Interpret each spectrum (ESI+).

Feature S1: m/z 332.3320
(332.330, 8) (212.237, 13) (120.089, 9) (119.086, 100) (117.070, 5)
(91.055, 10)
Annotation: [M]+ of C23H42N; probably dodecyl-[(4-ethylphenyl)methyl]-dimethylazanium, CCCCCCCCCCCC[N+](C)(C)Cc1ccc(CC)cc1 or a near isomer. Likely class: Benzene and substituted derivatives. (p = 0.70). Retention 7.5 min.
Annotated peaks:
91.055 C7H7+
117.070 C9H9+
119.086 C9H11+
212.237 C14H30N+
332.330 C23H42N+ precursor
Chance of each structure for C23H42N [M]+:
dodecyl-[(4-ethylphenyl)methyl]-dimethylazanium, CCCCCCCCCCCC[N+](C)(C)Cc1ccc(CC)cc1, p=70%
something else, p=30%

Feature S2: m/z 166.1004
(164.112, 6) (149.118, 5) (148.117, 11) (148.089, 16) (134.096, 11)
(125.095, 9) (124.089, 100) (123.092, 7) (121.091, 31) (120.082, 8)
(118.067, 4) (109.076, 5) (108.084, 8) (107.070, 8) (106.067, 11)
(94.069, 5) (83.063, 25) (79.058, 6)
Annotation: Precursor loses H2O to 148.089, C2H2O to 124.089. No confident formula. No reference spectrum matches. Retention 13.2 min.

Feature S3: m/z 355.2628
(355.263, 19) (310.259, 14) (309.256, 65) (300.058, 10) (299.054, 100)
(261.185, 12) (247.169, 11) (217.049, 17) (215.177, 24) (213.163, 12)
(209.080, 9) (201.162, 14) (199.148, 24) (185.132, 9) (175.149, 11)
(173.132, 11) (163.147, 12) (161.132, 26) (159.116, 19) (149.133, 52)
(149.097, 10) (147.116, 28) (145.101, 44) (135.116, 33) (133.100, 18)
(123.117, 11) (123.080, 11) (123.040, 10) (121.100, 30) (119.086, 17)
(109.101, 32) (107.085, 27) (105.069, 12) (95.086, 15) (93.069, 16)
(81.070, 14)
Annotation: Ion formula C24H35O2+; adduct and structure open. Likely class: Steroids and steroid derivatives. Possibly formed in the source. (p = 1.00). Retention 6.1 min.
Annotated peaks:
81.070 C6H9+
93.069 C7H9+
95.086 C7H11+
105.069 C8H9+
107.085 C8H11+
109.101 C8H13+
119.086 C9H11+
121.100 C9H13+
123.080 C8H11O+
123.117 C9H15+
133.100 C10H13+
135.116 C10H15+
145.101 C11H13+
147.116 C11H15+
149.097 C10H13O+
149.133 C11H17+
159.116 C12H15+
161.132 C12H17+
163.147 C12H19+
173.132 C13H17+
175.149 C13H19+
185.132 C14H17+
199.148 C15H19+
201.162 C15H21+
213.163 C16H21+
247.169 C16H23O2+
261.185 C17H25O2+ loss of C7H10
309.256 C23H33+ loss of CH2O2
355.263 C24H35O2+ precursor

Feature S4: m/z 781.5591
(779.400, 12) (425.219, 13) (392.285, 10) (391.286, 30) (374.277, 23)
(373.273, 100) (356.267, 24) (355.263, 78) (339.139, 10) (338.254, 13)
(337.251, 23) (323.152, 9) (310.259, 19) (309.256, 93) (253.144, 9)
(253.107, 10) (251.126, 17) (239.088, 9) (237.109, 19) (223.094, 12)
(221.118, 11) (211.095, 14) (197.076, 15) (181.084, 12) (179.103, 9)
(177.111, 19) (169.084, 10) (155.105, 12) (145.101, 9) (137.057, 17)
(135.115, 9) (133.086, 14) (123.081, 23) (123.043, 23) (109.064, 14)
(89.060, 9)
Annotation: Tentative composition C48H77O8+. (p = 0.84). Retention 6.1 min.
Annotated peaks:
109.064 C7H9O+
123.043 C7H7O2+
123.081 C8H11O+
135.115 C10H15+
145.101 C11H13+
211.095 C11H15O4+
221.118 C13H17O3+
251.126 C14H19O4+
253.107 C13H17O5+
253.144 C14H21O4+
309.256 C23H33+
337.251 C24H33O+
339.139 C24H19O2+
355.263 C24H35O2+
373.273 C24H37O3+
391.286 C24H39O4+
425.219 C22H33O8+

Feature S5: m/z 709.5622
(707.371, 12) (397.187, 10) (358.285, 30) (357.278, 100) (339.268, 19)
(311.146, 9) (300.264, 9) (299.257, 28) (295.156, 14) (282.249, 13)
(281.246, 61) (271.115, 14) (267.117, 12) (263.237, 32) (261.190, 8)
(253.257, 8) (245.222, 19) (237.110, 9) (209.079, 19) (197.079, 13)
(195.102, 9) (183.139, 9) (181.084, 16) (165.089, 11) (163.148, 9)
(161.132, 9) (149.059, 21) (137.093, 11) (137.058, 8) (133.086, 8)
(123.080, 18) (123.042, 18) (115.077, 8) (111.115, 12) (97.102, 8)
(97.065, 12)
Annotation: Tentative composition C42H77O8+. (p = 0.56). Retention 6.5 min.
Annotated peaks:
97.065 C6H9O+
97.102 C7H13+
115.077 C6H11O2+
123.080 C8H11O+
149.059 C9H9O2+
161.132 C12H17+
163.148 C12H19+
183.139 C11H19O2+
195.102 C11H15O3+
237.110 C13H17O4+
263.237 C18H31O+
281.246 C18H33O2+
295.156 C16H23O5+
299.257 C18H35O3+
311.146 C16H23O6+
339.268 C24H35O+
357.278 C24H37O2+

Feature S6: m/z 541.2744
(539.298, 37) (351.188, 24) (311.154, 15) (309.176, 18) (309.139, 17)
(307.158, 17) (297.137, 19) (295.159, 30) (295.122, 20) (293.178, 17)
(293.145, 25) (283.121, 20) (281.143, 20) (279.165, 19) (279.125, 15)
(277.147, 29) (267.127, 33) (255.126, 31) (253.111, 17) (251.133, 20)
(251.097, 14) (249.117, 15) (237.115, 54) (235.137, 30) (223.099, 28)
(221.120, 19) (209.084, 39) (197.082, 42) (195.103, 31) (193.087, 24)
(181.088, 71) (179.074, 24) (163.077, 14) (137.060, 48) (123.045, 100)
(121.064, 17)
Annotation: Low-mass fragments fit 123.045 C7H7O2+. No confident formula. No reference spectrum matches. Retention 12.6 min.

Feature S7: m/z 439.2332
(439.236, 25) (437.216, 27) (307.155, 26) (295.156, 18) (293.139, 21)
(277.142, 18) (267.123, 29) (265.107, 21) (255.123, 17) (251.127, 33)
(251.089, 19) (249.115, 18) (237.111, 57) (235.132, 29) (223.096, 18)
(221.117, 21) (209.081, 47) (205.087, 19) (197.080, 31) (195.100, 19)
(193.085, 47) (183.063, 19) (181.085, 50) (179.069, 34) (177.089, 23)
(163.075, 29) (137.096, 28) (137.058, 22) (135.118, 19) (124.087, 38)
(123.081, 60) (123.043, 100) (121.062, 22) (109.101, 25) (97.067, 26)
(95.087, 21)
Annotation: Tentative formulas, best first: C23H35O8+ (score 0.57, explains 87%); C24H31N4O4+ (score 0.08, explains 96%). Top candidate: [M+H]+ of C23H34O8. Under C23H35O8+: main product ions: 307.155 C17H23O5+, 295.156 C16H23O5+, 293.139 C16H21O5+, 277.142 C16H21O4+, 267.123 C14H19O5+, 265.107 C14H17O5+, 255.123 C13H19O5+, 251.127 C14H19O4+, 251.089 C13H15O5+, 237.111 C13H17O4+, 235.132 C14H19O3+, 223.096 C12H15O4+, 221.117 C13H17O3+, 209.081 C11H13O4+, 205.087 C12H13O3+, 197.080 C10H13O4+, 195.100 C11H15O3+, 193.085 C11H13O3+, 181.085 C10H13O3+, 179.069 C10H11O3+, 177.089 C11H13O2+, 163.075 C10H11O2+, 137.096 C9H13O+, 123.081 C8H11O+, 123.043 C7H7O2+, 109.101 C8H13+. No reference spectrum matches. Retention 10.5 min.

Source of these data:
Sample origin: Homo sapiens
Acquired on: maXis
Method: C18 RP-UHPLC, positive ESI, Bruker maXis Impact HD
Material: feces (swab extract)
Extract: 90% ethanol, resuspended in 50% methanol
Title: feeding study
